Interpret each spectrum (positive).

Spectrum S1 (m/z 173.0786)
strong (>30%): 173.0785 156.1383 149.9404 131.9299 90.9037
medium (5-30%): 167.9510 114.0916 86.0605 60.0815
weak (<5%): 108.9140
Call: Reads as inorganic or metal-containing ion. A better scan would help confirm this. Confidence 0.78. Eluted at 0.9 min.

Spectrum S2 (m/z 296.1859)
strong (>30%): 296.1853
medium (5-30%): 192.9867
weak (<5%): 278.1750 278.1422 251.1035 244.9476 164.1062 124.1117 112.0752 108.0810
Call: Tentative composition C16H26NO4+. Eluted at 0.9 min.

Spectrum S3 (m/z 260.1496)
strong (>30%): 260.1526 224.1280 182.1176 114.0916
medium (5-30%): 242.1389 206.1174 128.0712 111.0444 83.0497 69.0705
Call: Likely formula C12H21NO5 ([M+H]+, ion C12H22NO5+). Confidence 0.83. Eluted at 1.0 min.
Peak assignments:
  260.1526 C12H22NO5+ (precursor)
  242.1389 C12H20NO4+ (loss of H2O)
  224.1280 C12H18NO3+ (loss of 2 H2O)
  206.1174 C12H16NO2+ (loss of 3 H2O)
  182.1176 C10H16NO2+ (loss of C2H6O3)
  128.0712 C6H10NO2+ (loss of C6H12O3)
  114.0916 C6H12NO+ (loss of C6H10O4)
  111.0444 C6H7O2+ (loss of C6H15NO3)
  83.0497 C5H7O+ (loss of C7H15NO4)
  69.0705 C5H9+ (loss of C7H13NO5)

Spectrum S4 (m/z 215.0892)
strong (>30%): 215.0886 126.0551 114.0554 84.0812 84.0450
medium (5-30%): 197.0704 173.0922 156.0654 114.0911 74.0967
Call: Fragments with one fitting formula: 173.0922 C7H13N2O3+, 84.0812 C5H10N+, 84.0450 C4H6NO+. Often a marker: 84.0812 (lysine or pipecolate immonium), 84.0450 (glutamate or glutamine fragment); isomers are possible. Eluted at 1.0 min.

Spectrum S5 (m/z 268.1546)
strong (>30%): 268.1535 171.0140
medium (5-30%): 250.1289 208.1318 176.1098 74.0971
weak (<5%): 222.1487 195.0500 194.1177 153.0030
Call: Composition C14H22NO4+; not identified further. A better scan would help confirm this. Eluted at 1.0 min.

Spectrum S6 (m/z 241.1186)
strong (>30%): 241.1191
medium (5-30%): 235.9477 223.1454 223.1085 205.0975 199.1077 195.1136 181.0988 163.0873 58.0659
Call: Tentative composition C11H17N2O4+. Confidence 0.77. Eluted at 1.0 min.
Peak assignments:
  241.1191 C11H17N2O4+ (precursor)
  223.1085 C11H15N2O3+ (loss of H2O)
  205.0975 C11H13N2O2+ (loss of 2 H2O)
  199.1077 C9H15N2O3+ (loss of C2H2O)
  195.1136 C10H15N2O2+ (loss of CH2O2)
  163.0873 C9H11N2O+ (loss of C2H6O3)
  58.0659 C3H8N+ (loss of C8H9NO4)

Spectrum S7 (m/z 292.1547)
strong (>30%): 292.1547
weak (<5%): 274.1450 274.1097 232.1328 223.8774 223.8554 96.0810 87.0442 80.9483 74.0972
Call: Composition C16H22NO4+; not identified further. A better scan would help confirm this. Confidence 0.91. Eluted at 1.0 min.
Peak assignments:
  292.1547 C16H22NO4+ (precursor)
  274.1450 C16H20NO3+ (loss of H2O)
  96.0810 C6H10N+ (loss of C10H12O4)
  87.0442 C4H7O2+
  74.0972 C4H12N+

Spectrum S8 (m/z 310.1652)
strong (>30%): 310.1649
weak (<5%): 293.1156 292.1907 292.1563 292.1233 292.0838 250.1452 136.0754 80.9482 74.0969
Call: Tentative composition C16H24NO5+. A better scan would help confirm this. Eluted at 1.0 min.

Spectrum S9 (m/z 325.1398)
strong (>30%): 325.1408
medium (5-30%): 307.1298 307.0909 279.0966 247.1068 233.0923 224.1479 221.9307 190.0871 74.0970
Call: Tentative composition C15H21N2O6+. A better scan would help confirm this. Confidence 0.79. Eluted at 1.0 min.
Peak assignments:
  325.1408 C15H21N2O6+ (precursor)
  307.1298 C15H19N2O5+ (loss of H2O)
  233.0923 C12H13N2O3+ (loss of C3H8O3)
  190.0871 C11H12NO2+ (loss of C4H9NO4)
  74.0970 C4H12N+

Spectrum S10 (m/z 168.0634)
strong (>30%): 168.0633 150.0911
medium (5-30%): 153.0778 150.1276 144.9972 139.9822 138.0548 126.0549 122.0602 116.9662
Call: Fragments with one fitting formula: 126.0549 C6H8NO2+. Eluted at 1.0 min.

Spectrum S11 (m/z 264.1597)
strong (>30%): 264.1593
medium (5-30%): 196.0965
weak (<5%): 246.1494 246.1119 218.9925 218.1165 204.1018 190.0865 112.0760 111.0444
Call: Tentative composition C15H22NO3+. Confidence 0.59. Eluted at 1.0 min.
Peak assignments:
  264.1593 C15H22NO3+ (precursor)
  246.1494 C15H20NO2+ (loss of H2O)
  204.1018 C12H14NO2+ (loss of C3H8O)
  196.0965 C10H14NO3+ (loss of C5H8)
  190.0865 C11H12NO2+ (loss of C4H10O)
  112.0760 C6H10NO+ (loss of C9H12O2)
  111.0444 C6H7O2+ (loss of C9H15NO)

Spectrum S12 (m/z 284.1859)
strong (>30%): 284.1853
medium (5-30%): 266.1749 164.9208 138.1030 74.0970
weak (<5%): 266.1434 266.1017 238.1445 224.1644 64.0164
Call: Composition C15H26NO4+; not identified further. Eluted at 1.0 min.

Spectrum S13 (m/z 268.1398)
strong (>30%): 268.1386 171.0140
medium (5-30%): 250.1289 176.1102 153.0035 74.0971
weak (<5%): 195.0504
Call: Neutral losses: H2O to 250.1289. Fragments with one fitting formula: 74.0971 C4H12N+. Eluted at 1.0 min.

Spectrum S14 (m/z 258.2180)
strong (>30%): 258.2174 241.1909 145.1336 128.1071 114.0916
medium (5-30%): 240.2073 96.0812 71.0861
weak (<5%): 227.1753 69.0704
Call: Tentatively 6-amino-N-[6-(methylamino)-6-oxohexyl]hexanamide, CNC(=O)CCCCCNC(=O)CCCCCN (C13H27N3O2, [M+H]+). Confidence 0.57. Eluted at 1.0 min.
Peak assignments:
  258.2174 C13H28N3O2+ (precursor)
  241.1909 C13H25N2O2+ (loss of NH3)
  240.2073 C13H26N3O+ (loss of H2O)
  227.1753 C12H23N2O2+ (loss of CH5N)
  145.1336 C7H17N2O+ (loss of C6H11NO)
  128.1071 C7H14NO+ (loss of C6H14N2O)
  114.0916 C6H12NO+ (loss of C7H16N2O)
  96.0812 C6H10N+ (loss of C7H18N2O2)
  71.0861 C5H11+ (loss of C8H17N3O2)
  69.0704 C5H9+ (loss of C8H19N3O2)
Candidates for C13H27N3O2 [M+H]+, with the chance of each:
  6-amino-N-[6-(methylamino)-6-oxohexyl]hexanamide, CNC(=O)CCCCCNC(=O)CCCCCN, p=0.57
  not listed, p=0.43

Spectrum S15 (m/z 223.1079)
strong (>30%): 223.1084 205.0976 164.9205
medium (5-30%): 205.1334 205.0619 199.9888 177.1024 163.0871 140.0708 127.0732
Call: Tentative composition C11H15N2O3+. Eluted at 1.0 min.

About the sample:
Source given for the study: environmental samples
Acquired on: Q Exactive
This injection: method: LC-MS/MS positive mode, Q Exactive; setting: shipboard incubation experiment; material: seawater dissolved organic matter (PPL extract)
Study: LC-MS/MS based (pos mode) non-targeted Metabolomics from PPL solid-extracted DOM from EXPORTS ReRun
Keywords: dom, EXPORTS, Marine Metabolomics
